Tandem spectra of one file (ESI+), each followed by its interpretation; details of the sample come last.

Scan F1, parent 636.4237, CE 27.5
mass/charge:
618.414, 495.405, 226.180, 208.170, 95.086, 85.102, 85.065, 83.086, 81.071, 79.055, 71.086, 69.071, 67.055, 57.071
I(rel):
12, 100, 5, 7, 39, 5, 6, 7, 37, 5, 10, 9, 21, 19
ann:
C32H61NO8P+ (H2O lost), C30H55O5+, C13H24NO2+, C13H22NO+, C7H11+, C6H13+, C5H9O+, C6H11+, C6H9+, C6H7+, C5H11+, C5H9+, C5H7+, C4H9+
Result: A weak lead: PE 27:1;O, C32H62NO9P, [M+H]+. (p = 0.63).

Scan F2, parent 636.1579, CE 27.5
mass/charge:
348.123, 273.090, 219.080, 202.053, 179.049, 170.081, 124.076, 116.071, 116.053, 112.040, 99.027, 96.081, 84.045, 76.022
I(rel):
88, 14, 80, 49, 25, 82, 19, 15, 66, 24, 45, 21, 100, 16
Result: Low-mass fragments fit 170.081 C8H12NO3+, 124.076 C7H10NO+, 116.071 C5H10NO2+, 112.040 C5H6NO2+, 96.081 C6H10N+. No confident formula. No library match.

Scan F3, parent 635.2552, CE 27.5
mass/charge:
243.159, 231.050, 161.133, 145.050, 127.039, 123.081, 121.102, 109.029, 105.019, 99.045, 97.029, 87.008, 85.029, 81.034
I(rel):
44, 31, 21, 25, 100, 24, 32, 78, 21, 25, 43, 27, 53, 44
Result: Low-mass fragments fit 161.133 C12H17+, 145.050 C6H9O4+, 127.039 C6H7O3+, 123.081 C8H11O+, 121.102 C9H13+, 109.029 C6H5O2+, 105.019 C3H5O4+, 99.045 C5H7O2+. No confident formula. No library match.

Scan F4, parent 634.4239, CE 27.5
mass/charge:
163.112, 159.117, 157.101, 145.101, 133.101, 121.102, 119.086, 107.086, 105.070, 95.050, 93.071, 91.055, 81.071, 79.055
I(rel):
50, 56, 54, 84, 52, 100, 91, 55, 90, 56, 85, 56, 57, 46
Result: Low-mass fragments fit 163.112 C11H15O+, 159.117 C12H15+, 157.101 C12H13+, 145.101 C11H13+, 133.101 C10H13+, 121.102 C9H13+, 119.086 C9H11+, 107.086 C8H11+, 105.070 C8H9+. Tentative formulas, best first: C36H61NO6P+ (score 0.17, explains 91%). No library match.

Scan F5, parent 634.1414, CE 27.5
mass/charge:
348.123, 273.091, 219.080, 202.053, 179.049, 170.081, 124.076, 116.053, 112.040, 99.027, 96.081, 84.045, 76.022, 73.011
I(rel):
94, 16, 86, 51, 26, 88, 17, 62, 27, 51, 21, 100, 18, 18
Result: Low-mass fragments fit 170.081 C8H12NO3+, 124.076 C7H10NO+, 112.040 C5H6NO2+, 96.081 C6H10N+. No confident formula. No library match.

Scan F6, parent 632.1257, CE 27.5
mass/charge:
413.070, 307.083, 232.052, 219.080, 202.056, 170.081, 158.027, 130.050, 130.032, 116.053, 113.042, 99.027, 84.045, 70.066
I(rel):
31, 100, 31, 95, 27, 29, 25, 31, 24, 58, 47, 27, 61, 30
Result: Low-mass fragments fit 170.081 C8H12NO3+, 130.050 C5H8NO3+. No confident formula. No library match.

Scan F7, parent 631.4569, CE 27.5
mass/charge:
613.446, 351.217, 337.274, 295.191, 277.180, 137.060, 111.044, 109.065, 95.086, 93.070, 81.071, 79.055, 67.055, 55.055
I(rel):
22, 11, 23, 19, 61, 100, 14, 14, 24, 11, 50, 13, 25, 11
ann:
C38H61O6+ (H2O lost), C20H31O5+, C21H37O3+, C17H27O4+, C17H25O3+, C8H9O2+, C6H7O2+, C7H9O+, C7H11+, C7H9+, C6H9+, C6H7+, C5H7+, C4H7+
Result: Likely formula C38H62O7 ([M+H]+, ion C38H63O7+). (p = 0.75).

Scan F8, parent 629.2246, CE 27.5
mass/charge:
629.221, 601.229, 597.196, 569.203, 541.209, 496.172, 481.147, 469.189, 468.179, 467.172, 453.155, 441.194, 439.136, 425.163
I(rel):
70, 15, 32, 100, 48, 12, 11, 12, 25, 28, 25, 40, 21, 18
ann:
C33H33N4O9+ (precursor), C32H33N4O8+ (CO lost), -, C31H29N4O7+ (C2H4O2 lost), C30H29N4O6+ (C3H4O3 lost), C25H26N3O8+, -, -, -, C27H23N4O4+, C25H25O8+, C26H25N4O3+, -, C27H23NO4+•
Result: Best ion formula, uncertain: C33H33N4O9+. (p = 0.59).

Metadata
Species named by the depositors: Allium macrostemon
Instrument: Q Exactive
Dataset: Reference metabolome of Allium macrostemon, several tissues, redundant spectra removed
